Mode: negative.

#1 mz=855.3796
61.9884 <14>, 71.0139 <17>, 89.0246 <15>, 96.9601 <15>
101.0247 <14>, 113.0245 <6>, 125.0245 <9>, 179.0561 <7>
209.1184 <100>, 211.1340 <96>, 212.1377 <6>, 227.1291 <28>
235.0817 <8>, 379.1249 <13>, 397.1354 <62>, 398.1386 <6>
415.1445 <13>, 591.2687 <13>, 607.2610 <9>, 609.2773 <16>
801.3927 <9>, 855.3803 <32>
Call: Low-mass fragments fit 125.0245 C6H5O3-, 113.0245 C5H5O3-, 101.0247 C4H5O3-, 89.0246 C3H5O3-, 71.0139 C3H3O2-. No confident formula. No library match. Collision energy 27.5.

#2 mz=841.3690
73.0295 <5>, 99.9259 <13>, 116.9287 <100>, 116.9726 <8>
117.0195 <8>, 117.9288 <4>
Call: Low-mass fragments fit 117.0195 C4H5O4-, 73.0295 C3H5O2-. No confident formula. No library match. Collision energy 27.5.

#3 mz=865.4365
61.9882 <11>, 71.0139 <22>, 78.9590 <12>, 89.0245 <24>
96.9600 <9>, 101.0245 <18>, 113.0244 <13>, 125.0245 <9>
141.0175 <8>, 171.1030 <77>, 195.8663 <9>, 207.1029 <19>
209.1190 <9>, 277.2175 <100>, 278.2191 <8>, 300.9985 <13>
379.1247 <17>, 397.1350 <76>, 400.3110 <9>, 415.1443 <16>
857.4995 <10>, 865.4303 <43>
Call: Low-mass fragments fit 171.1030 C9H15O3-, 125.0245 C6H5O3-, 113.0244 C5H5O3-, 101.0245 C4H5O3-, 89.0245 C3H5O3-, 71.0139 C3H3O2-. No confident formula. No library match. Collision energy 27.5.

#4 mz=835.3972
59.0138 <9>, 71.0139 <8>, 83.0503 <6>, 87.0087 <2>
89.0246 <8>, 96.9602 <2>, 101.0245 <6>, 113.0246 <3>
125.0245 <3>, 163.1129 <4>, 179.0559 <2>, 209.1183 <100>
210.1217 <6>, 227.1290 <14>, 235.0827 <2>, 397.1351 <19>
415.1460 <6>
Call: Low-mass fragments fit 101.0245 C4H5O3-, 89.0246 C3H5O3-, 83.0503 C5H7O-, 71.0139 C3H3O2-, 59.0138 C2H3O2-. No confident formula. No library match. Collision energy 27.5.

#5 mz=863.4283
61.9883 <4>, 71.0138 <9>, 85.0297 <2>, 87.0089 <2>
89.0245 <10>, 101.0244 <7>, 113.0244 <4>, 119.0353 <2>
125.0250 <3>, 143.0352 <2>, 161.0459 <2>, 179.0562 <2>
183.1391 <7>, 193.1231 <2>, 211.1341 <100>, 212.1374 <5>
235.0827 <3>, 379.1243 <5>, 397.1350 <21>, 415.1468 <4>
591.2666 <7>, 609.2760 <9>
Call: Ion formula probably C41H67O19-. Collision energy 27.5.
Annotated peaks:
- 609.2760 C27H45O15-
- 591.2666 C27H43O14-
- 397.1350 C15H25O12-
- 379.1243 C15H23O11-
- 211.1341 C12H19O3-
- 183.1391 C11H19O2-
- 113.0244 C5H5O3-
- 101.0244 C4H5O3-
- 89.0245 C3H5O3-
- 71.0138 C3H3O2-

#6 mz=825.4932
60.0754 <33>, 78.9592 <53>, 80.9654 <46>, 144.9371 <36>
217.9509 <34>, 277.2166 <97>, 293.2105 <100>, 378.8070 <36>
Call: Ion formula probably C44H74O12P-. Collision energy 27.5.

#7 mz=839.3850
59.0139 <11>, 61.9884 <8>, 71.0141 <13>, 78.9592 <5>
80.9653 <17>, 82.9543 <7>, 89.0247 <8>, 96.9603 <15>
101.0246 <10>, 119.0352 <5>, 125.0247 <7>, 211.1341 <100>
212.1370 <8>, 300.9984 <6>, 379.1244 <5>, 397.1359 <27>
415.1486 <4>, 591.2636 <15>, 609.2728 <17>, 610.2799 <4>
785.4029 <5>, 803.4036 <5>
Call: Low-mass fragments fit 125.0247 C6H5O3-, 101.0246 C4H5O3-, 89.0247 C3H5O3-, 71.0141 C3H3O2-, 59.0139 C2H3O2-. No confident formula. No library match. Collision energy 27.5.

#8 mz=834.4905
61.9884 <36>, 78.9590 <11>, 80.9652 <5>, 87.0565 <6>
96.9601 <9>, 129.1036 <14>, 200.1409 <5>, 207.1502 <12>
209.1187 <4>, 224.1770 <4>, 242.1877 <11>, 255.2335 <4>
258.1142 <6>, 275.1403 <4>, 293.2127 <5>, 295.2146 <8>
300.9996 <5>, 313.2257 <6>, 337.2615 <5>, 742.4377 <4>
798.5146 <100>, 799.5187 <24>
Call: Precursor loses HCl to 798.5146. Low-mass fragments fit 129.1036 C6H13N2O-, 87.0565 C3H7N2O-. No confident formula. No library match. Collision energy 27.5.

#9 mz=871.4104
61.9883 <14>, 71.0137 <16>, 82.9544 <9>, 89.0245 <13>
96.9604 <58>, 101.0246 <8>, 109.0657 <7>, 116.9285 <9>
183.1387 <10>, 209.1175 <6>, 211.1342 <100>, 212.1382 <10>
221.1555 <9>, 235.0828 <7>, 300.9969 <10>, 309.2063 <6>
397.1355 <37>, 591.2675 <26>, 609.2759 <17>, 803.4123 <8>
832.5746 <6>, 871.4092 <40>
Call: Low-mass fragments fit 109.0657 C7H9O-, 101.0246 C4H5O3-, 89.0245 C3H5O3-, 71.0137 C3H3O2-. No confident formula. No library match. Collision energy 27.5.

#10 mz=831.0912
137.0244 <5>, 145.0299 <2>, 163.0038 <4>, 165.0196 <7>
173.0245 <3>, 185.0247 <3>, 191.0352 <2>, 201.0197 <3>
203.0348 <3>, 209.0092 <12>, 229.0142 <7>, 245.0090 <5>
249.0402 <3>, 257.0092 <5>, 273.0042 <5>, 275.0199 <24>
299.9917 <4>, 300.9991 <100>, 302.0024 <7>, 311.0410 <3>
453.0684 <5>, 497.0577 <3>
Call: Ion formula probably C35H27O24-. Collision energy 27.5.
Annotated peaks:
- 453.0684 C19H17O13-
- 275.0199 C13H7O7-
- 209.0092 C9H5O6-
- 165.0196 C8H5O4-
- 137.0244 C7H5O3-

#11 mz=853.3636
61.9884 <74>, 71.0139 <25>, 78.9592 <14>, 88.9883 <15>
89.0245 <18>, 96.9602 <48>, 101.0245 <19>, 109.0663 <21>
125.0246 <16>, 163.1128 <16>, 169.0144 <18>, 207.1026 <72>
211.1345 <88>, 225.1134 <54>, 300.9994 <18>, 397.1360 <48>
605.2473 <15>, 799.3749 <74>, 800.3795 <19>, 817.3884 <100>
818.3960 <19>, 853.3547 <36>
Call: Precursor loses HCl to 817.3884. Low-mass fragments fit 163.1128 C11H15O-, 125.0246 C6H5O3-, 109.0663 C7H9O-, 101.0245 C4H5O3-, 89.0245 C3H5O3-, 71.0139 C3H3O2-. No confident formula. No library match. Collision energy 27.5.

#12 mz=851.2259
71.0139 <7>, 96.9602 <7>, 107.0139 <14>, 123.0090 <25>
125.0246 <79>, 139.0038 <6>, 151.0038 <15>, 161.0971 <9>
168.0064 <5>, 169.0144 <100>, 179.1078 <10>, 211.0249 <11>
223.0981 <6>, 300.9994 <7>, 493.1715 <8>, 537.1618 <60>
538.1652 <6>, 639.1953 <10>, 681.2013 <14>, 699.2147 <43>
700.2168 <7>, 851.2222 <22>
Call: Ion formula probably C38H43O22-. Collision energy 27.5.
Annotated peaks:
- 851.2222 precursor
- 699.2147 C31H39O18-
- 639.1953 C29H35O16-
- 537.1618 C25H29O13-
- 493.1715 C24H29O11-
- 223.0981 C12H15O4-
- 211.0249 C9H7O6-
- 179.1078 C11H15O2-
- 169.0144 C7H5O5-
- 161.0971 C11H13O-
- 125.0246 C6H5O3-
- 71.0139 C3H3O2-

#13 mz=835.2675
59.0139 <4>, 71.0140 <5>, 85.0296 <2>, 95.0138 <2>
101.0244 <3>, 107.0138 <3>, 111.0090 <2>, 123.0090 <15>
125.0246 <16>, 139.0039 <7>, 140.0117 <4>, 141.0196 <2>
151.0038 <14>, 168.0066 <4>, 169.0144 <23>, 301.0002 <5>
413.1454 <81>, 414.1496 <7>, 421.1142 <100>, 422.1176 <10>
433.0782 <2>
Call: Ion formula probably C39H47O20-. Collision energy 27.5.
Annotated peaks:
- 421.1142 C20H21O10-
- 413.1454 C19H25O10-
- 169.0144 C7H5O5-
- 125.0246 C6H5O3-
- 71.0140 C3H3O2-

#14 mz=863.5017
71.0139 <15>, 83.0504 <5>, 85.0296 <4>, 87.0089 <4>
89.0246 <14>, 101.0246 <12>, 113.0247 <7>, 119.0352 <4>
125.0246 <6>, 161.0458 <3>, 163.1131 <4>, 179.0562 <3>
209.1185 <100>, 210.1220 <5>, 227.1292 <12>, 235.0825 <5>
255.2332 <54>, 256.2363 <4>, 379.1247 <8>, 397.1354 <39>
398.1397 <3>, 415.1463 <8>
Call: Ion formula probably C43H75O17-. Collision energy 27.5.
Annotated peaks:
- 415.1463 C15H27O13-
- 397.1354 C15H25O12-
- 379.1247 C15H23O11-
- 255.2332 C16H31O2-
- 235.0825 C9H15O7-
- 227.1292 C12H19O4-
- 209.1185 C12H17O3-
- 125.0246 C6H5O3-
- 113.0247 C5H5O3-
- 101.0246 C4H5O3-
- 89.0246 C3H5O3-
- 87.0089 C3H3O3-
- 83.0504 C5H7O-
- 71.0139 C3H3O2-

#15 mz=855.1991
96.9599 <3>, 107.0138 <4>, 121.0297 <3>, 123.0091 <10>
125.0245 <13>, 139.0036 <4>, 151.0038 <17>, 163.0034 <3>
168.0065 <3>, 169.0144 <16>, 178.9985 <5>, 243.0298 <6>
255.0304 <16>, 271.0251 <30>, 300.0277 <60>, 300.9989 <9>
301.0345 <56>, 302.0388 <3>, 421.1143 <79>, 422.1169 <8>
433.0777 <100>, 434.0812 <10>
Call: Ion formula probably C40H39O21-. Collision energy 27.5.
Annotated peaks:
- 433.0777 C20H17O11-
- 421.1143 C20H21O10-
- 300.0277 C15H8O7-•
- 243.0298 C13H7O5-
- 169.0144 C7H5O5-
- 125.0245 C6H5O3-

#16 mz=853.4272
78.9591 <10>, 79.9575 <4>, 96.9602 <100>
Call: Ion formula probably C40H69O17S-. Collision energy 27.5.
Annotated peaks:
- 96.9602 HO4S-
Candidates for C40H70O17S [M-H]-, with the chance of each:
- COC1C(OC2C(OCCC(CCC(C)C3CC(O)C4C3(C)CCC3C5(C)CCC(O)C(O)C5C(OS(=O)(=O)O)CC34O)C(C)C)OCC(O)C2O)OCC(O)C1O 0.08
- COC1C(OC2CCC3(C)C(C2)C(O)CC2(O)C3CCC3(C)C(C(C)CCC(CCOC4OCC(O)C(O)C4O)C(C)C)C(OS(=O)(=O)O)C(O)C32)OCC(O)C1O 0.06
- CCC(CCC(C)C1C(O)C(O)C2C1(C)CCC1C3(C)CCC(O)CC3C(O)CC12O)C(C)COC1OCC(O)C(OS(=O)(=O)O)C1OC1OCC(O)C(O)C1OC 0.04
- other 0.82

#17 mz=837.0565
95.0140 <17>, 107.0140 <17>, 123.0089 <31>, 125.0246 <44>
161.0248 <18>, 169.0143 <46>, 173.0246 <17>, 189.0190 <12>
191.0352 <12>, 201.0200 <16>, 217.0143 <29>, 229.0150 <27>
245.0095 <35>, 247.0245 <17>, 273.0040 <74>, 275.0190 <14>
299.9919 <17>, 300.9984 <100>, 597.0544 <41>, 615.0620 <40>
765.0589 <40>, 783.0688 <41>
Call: Ion formula probably C34H26ClO23-. Collision energy 27.5.
Annotated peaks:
- 783.0688 C34H23O22- (H3ClO lost)
- 597.0544 C27H17O16-
- 247.0245 C12H7O6-
- 191.0352 C10H7O4-
- 169.0143 C7H5O5-
- 161.0248 C9H5O3-
- 125.0246 C6H5O3-
- 95.0140 C5H3O2-

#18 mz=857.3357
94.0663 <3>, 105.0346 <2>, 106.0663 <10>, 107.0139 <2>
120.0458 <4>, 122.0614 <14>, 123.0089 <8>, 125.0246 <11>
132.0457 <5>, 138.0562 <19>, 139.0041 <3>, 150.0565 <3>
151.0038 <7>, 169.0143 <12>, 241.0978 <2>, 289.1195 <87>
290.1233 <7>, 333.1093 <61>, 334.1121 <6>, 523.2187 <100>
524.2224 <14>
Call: Low-mass fragments fit 169.0143 C7H5O5-, 138.0562 C7H8NO2-, 125.0246 C6H5O3-, 122.0614 C7H8NO-, 106.0663 C7H8N-. No confident formula. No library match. Collision energy 27.5.

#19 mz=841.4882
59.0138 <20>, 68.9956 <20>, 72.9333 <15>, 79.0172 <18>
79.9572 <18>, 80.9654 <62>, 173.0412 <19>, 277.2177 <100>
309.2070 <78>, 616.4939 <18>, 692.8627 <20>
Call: Ion formula probably C44H74O13P-. Collision energy 27.5.
Annotated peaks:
- 309.2070 C18H29O4-
- 277.2177 C18H29O2-
- 59.0138 C2H3O2-

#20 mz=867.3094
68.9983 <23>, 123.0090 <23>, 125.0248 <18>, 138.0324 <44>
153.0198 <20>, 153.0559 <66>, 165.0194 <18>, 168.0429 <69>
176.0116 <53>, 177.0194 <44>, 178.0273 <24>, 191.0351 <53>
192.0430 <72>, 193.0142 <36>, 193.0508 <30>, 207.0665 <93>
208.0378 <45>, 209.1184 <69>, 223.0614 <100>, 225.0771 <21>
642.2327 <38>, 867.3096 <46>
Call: Low-mass fragments fit 153.0559 C8H9O3-, 125.0248 C6H5O3-. No confident formula. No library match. Collision energy 27.5.

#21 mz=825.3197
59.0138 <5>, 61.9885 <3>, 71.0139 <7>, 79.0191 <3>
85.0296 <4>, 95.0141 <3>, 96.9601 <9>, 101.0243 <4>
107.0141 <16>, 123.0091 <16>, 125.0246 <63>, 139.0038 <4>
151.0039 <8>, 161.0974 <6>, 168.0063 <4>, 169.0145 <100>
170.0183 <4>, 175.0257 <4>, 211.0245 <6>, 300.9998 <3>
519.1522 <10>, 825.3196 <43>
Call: C39H53O19-; most likely C39H54O19 as [M-H]-. No structure assigned. Collision energy 27.5.
Annotated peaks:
- 825.3196 precursor
- 519.1522 C25H27O12-
- 211.0245 C9H7O6-
- 169.0145 C7H5O5-
- 161.0974 C11H13O-
- 125.0246 C6H5O3-
- 101.0243 C4H5O3-
- 71.0139 C3H3O2-
- 59.0138 C2H3O2-

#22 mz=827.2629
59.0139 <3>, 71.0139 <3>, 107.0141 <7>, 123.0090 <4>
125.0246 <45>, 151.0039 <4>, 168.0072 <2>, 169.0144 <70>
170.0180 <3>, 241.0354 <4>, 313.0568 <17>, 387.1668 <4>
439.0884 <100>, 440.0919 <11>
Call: Ion formula probably C37H47O21-. This spectrum alone may not be enough to confirm it. Collision energy 27.5.
Annotated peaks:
- 439.0884 C19H19O12-
- 387.1668 C18H27O9-
- 313.0568 C13H13O9-
- 241.0354 C10H9O7-
- 169.0144 C7H5O5-
- 125.0246 C6H5O3-

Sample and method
Source given for the study: Punica granatum
Acquired on: Q Exactive
Dataset: Reference metabolome of Punica granatum, several tissues, redundant spectra removed
